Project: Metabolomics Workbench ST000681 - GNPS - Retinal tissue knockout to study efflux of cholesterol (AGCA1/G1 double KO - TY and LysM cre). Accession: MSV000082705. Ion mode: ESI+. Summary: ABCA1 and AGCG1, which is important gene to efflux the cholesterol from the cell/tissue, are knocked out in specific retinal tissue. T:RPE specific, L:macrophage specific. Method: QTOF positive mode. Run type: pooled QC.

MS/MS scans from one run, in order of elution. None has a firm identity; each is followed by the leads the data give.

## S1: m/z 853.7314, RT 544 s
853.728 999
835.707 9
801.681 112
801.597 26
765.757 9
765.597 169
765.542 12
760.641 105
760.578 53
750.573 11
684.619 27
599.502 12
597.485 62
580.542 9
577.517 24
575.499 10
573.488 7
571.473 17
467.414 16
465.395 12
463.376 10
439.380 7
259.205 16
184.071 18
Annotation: Tentative composition C55H97O6+.

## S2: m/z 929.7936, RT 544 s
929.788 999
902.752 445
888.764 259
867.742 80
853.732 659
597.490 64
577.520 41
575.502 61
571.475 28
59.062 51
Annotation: Tentative composition C57H105N2O7+. Another ion of the same compound would help confirm this. Confidence 0.64.
Peak assignments: 929.788 C57H105N2O7+ (precursor); 888.764 C55H102NO7+ loss of C2H3N; 867.742 C56H99O6+ loss of CH6N2O; 597.490 C39H65O4+; 577.520 C37H69O4+; 571.475 C37H63O4+

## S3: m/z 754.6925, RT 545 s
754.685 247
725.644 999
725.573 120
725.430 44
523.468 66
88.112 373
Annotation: Composition C46H92NO6+; not identified further. This scan alone may not settle the call. Much of the strong signal is not assigned to this ion.

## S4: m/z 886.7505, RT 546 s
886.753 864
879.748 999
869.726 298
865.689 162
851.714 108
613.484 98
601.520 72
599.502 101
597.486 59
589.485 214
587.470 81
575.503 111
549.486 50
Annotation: Composition C55H100NO7+; not identified further.

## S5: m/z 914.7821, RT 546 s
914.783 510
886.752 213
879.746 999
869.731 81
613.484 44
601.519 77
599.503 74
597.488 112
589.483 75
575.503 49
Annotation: Tentative composition C57H104NO7+. Confidence 0.64.
Peak assignments: 914.783 C57H104NO7+ (precursor); 886.752 C55H100NO7+ loss of C2H4; 879.746 C57H99O6+ loss of H2O + NH3; 613.484 C39H65O5+; 601.519 C39H69O4+; 599.503 C39H67O4+; 597.488 C39H65O4+; 589.483 C37H65O5+; 575.503 C37H67O4+

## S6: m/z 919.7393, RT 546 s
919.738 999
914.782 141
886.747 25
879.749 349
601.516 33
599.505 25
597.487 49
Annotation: Tentative composition C57H100NaO7+.
Peak assignments: 919.738 C57H100NaO7+ (precursor); 879.749 C57H99O6+ loss of HNaO; 599.505 C39H67O4+

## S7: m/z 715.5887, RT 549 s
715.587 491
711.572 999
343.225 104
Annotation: Composition C43H80NaO6+; not identified further. Another ion of the same compound would help confirm this. Much of the strong signal is not assigned to this ion.

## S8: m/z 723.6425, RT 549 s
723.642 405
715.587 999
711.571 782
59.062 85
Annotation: Tentative composition C47H83N2O3+. Another ion of the same compound would help confirm this. Much of the strong signal is not assigned to this ion.
